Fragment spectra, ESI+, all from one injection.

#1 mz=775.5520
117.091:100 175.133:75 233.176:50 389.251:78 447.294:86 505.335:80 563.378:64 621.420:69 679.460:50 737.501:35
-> No annotation. Elutes at 9.7 min.

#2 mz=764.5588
87.045:32[C4H7O2+] 99.082:30[C6H11O+] 108.087:74 115.076:42[C6H11O2+] 117.092:100[C6H13O2+] 137.108:36 157.123:47[C9H17O2+] 166.130:16 175.134:81[C9H19O3+] 233.175:35[C12H25O4+]
-> A weak lead: PC O-36:6, C44H78NO7P, [M+H]+. A better scan would help confirm this. Elutes at 9.7 min.

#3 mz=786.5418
117.092:5[C6H13O2+] 175.134:3[C9H19O3+] 184.075:3 389.252:5 447.293:6 505.335:6 563.376:5 621.419:5 679.462:4 786.542:100[precursor]
-> Probably PC O-36:6, C44H78NO7P, as [M+Na]+. Another ion of the same compound would help confirm this. Elutes at 9.7 min.

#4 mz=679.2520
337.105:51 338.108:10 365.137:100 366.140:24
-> Candidate ion formulas, none certain: C40H39O10+, score 0.15. Elutes at 9.7 min.

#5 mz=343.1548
105.034:92[C7H5O+] 106.036:7 163.077:100[C10H11O2+] 164.080:9 340.359:16 341.266:8 341.363:11
-> Tentatively Di(propylene glycol) dibenzoate, CC(COCC(C)OC(=O)c1ccccc1)OC(=O)c1ccccc1 (C20H22O5, [M+H]+). Elutes at 9.8 min.
Candidates for C20H22O5 [M+H]+, with the chance of each: Di(propylene glycol) dibenzoate, CC(COCC(C)OC(=O)c1ccccc1)OC(=O)c1ccccc1 (60%) | 2-(2-benzoyloxypropoxy)propyl benzoate, CC(COC(=O)c1ccccc1)OCC(C)OC(=O)c1ccccc1 (11%) | 3-(3-benzoyloxypropoxy)propyl benzoate, O=C(OCCCOCCCOC(=O)c1ccccc1)c1ccccc1 (10%) | 2-(1-benzoyloxypropan-2-yloxy)propyl benzoate, CC(COC(=O)c1ccccc1)OC(C)COC(=O)c1ccccc1 (9%) | other (10%)

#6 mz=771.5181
87.045:7[C4H7O2+] 115.076:4[C6H11O2+] 117.092:8[C6H13O2+] 175.134:5[C9H19O3+] 337.106:5 389.252:7 505.337:5 563.375:5 621.416:5 771.518:100[precursor]
-> Ion formula probably C42H76O10P+. Elutes at 9.8 min.

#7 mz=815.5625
117.092:4[C6H13O2+] 175.133:4[C9H19O3+] 389.252:5 447.293:7 505.335:6 563.377:6 621.417:5 679.460:5 737.505:4[C40H75NaO8P+ (C6H6 lost)] 815.562:100[precursor]
-> Ion formula probably C46H81NaO8P+. Another ion of the same compound would help confirm this. Elutes at 9.8 min.

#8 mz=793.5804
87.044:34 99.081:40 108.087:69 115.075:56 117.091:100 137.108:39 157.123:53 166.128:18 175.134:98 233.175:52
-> Low-mass fragments fit 137.108 C8H13N2+, 87.044 C4H7O2+. Elutes at 9.9 min.

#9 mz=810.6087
117.092:87[C6H13O2+] 175.134:72[C9H19O3+] 186.124:50 389.250:81 447.293:100 505.335:90[C26H50O7P+] 563.377:86[C29H56O8P+] 621.417:92 679.460:75 737.503:64
-> The ion is C46H85NO8P+. A better scan would help confirm this. Elutes at 9.9 min.

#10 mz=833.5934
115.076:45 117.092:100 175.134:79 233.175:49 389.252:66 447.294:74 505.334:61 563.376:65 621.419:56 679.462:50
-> Unknown. Elutes at 10.1 min.

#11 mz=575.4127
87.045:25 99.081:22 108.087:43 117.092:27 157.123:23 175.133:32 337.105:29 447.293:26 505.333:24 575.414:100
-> Low-mass fragments fit 87.045 C4H7O2+. Elutes at 10.3 min.

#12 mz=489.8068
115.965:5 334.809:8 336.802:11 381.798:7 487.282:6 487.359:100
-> Reads as inorganic or metal-containing ion. Elutes at 10.4 min.

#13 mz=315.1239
105.034:60[C7H5O+] 149.060:100[C9H9O2+] 150.064:14 264.999:4
-> Likely Diethylene glycol dibenzoate, O=C(OCCOCCOC(=O)c1ccccc1)c1ccccc1 or a close isomer (C18H18O5, [M+H]+). Elutes at 10.4 min.
Candidates for C18H18O5 [M+H]+, with the chance of each: Diethylene glycol dibenzoate, O=C(OCCOCCOC(=O)c1ccccc1)c1ccccc1 (42%) | other (58%)

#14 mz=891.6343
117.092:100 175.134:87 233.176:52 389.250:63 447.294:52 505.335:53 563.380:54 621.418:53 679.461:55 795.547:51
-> Not annotated. Elutes at 10.6 min.

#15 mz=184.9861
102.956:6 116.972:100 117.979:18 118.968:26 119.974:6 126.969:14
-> Reads as inorganic or metal-containing ion. Elutes at 10.6 min.

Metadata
Source: Homo sapiens
Acquired on: maXis
Preparation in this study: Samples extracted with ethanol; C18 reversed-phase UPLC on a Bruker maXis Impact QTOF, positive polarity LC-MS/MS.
Clinical group: healthy late preterm infant
Material: oral cavity swab
Method: C18 RP-UPLC maXis Impact positive mode
